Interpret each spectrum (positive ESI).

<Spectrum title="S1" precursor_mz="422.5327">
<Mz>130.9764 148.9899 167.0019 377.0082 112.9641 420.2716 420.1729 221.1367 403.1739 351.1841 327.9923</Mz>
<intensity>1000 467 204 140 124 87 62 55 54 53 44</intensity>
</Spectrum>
Reads as inorganic or metal-containing ion. RT 294 s.

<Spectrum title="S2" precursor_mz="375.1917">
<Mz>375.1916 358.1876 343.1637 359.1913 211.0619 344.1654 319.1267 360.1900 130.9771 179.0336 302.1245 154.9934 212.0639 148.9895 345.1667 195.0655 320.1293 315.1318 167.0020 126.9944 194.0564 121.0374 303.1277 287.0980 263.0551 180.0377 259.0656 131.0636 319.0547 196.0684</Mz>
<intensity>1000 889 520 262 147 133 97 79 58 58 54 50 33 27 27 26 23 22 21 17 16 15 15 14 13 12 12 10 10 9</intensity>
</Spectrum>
Tentative composition C20H27N2O5+. This ion alone may not settle the call. RT 281 s.
Fragment ions: 375.1916 C20H27N2O5+ precursor; 358.1876 C20H26N2O4+•; 211.0619 C13H9NO2+•; 179.0336 C9H7O4+

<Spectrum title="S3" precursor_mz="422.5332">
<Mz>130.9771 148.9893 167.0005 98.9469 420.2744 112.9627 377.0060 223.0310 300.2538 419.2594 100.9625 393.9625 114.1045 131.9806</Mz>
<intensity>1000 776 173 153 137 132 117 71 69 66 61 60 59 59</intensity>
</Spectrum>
Reads as inorganic or metal-containing ion. RT 293 s.

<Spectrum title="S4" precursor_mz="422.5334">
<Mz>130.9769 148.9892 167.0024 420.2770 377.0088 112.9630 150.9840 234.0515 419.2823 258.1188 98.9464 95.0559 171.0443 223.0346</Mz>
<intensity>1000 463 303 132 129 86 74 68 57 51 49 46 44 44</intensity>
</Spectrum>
Reads as inorganic or metal-containing ion. RT 290 s.

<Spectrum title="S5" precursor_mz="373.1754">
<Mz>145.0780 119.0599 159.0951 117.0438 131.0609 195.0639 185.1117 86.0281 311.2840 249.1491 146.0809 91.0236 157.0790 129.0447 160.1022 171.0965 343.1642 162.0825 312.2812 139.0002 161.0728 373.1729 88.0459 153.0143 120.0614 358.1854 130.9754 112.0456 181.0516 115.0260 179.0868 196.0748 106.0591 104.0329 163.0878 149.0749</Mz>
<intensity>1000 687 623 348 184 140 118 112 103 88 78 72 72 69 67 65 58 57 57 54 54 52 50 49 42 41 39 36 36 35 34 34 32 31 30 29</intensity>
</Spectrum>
Tentative composition C20H25N2O5+. This ion alone may not settle the call. Much of the strong signal is not assigned to this ion. RT 342 s.

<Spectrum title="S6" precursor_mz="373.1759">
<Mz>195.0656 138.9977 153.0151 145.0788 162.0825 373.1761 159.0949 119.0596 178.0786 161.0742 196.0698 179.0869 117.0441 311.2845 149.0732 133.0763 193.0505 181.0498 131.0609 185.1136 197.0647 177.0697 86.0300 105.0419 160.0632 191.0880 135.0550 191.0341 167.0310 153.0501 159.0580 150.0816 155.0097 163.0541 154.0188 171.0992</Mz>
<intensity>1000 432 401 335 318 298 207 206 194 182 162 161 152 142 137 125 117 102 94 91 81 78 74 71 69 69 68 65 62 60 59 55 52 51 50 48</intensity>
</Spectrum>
Tentative composition C20H25N2O5+. This ion alone may not settle the call. RT 340 s.

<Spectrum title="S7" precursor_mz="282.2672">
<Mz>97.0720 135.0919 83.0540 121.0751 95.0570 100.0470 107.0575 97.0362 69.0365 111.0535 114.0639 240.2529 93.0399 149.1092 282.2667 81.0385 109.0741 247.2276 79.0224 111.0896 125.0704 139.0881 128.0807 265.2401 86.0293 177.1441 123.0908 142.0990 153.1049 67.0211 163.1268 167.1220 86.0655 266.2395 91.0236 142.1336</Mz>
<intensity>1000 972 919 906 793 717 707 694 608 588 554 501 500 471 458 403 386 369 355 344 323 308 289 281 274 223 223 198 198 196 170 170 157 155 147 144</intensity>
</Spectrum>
Neutral losses: NH3 to 265.2401. RT 357 s.

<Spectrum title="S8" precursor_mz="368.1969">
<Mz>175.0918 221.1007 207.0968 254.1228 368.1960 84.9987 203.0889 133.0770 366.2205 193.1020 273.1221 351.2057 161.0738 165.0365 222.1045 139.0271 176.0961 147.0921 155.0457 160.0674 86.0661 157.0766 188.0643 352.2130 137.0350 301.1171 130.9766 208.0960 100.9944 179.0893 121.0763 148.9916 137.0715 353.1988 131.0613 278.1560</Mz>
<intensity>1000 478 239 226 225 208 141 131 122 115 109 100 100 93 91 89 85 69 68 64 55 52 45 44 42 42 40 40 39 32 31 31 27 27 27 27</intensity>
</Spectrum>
Fragments with one fitting formula: 155.0457 C6H7N2O3+, 147.0921 C9H11N2+. RT 257 s.

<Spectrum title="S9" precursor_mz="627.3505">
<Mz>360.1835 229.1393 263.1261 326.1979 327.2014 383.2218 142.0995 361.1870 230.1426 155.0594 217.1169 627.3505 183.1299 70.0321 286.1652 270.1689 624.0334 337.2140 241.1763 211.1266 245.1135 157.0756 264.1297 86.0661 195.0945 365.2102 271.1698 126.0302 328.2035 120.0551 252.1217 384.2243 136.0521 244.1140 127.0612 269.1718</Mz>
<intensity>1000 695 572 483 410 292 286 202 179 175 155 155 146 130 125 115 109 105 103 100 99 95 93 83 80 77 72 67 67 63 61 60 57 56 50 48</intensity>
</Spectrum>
Fragments with one fitting formula: 157.0756 C10H9N2+, 120.0551 C6H6N3+. RT 195 s.

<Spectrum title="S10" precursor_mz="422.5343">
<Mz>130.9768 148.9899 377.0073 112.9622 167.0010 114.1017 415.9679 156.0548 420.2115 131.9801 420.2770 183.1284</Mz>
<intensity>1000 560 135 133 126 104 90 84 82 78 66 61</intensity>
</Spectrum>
Reads as inorganic or metal-containing ion. RT 296 s.

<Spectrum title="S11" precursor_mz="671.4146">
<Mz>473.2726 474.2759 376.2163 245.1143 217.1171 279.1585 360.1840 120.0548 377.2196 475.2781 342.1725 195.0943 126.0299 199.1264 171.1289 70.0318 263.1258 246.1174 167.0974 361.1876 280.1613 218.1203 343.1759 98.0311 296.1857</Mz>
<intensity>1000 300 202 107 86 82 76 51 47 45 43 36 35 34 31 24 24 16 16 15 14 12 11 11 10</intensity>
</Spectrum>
Tentative composition C35H55N6O7+. The call may need more than this one scan. RT 205 s.
Fragment ions: 473.2726 C20H37N6O7+; 279.1585 C16H23O4+; 245.1143 C11H13N6O+; 120.0548 C6H6N3+

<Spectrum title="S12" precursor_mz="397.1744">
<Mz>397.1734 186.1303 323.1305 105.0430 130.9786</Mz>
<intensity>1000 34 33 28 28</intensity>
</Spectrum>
Tentative composition C20H26N2NaO5+. This scan alone may not settle the call. RT 280 s.

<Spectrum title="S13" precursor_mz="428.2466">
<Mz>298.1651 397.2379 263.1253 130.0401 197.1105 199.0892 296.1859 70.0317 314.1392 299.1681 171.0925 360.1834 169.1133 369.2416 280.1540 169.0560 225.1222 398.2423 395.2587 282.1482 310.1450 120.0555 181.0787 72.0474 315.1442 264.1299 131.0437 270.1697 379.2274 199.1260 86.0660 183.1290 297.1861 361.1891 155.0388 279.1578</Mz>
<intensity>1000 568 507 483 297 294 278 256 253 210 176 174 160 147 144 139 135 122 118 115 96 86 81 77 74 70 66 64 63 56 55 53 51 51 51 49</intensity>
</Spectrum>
Neutral losses: C5H8 to 360.1834. Fragments with one fitting formula: 130.0401 C7H4N3+, 120.0555 C6H6N3+. RT 202 s.

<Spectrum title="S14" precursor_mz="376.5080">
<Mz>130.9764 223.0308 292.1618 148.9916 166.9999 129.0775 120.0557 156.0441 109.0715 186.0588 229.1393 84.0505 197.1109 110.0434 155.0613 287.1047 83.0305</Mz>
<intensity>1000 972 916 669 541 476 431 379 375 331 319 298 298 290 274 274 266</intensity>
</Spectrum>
Reads as inorganic or metal-containing ion. This scan alone may not settle the call. RT 259 s.

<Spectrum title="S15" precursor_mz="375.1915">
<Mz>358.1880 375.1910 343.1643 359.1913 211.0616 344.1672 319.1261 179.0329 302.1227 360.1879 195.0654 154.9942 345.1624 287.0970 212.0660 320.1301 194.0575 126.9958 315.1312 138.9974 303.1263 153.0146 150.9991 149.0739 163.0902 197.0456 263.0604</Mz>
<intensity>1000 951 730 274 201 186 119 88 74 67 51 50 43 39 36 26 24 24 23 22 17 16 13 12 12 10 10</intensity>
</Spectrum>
Tentative composition C20H27N2O5+. This ion alone may not settle the call. RT 279 s.
Fragment ions: 375.1910 C20H27N2O5+ precursor; 358.1880 C20H26N2O4+•; 343.1643 C19H23N2O4+ loss of CH4O; 195.0654 C10H11O4+; 179.0329 C9H7O4+

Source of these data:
Sample origin: Bacillus sp.
Acquired on: impact HD
Sample: material: culture extract of skin isolate; extract: SPE HLB, 100% MeOH elution; medium: TSB; setting: human skin isolate
Data set: Human Skin Microbiome Isolates
Tags: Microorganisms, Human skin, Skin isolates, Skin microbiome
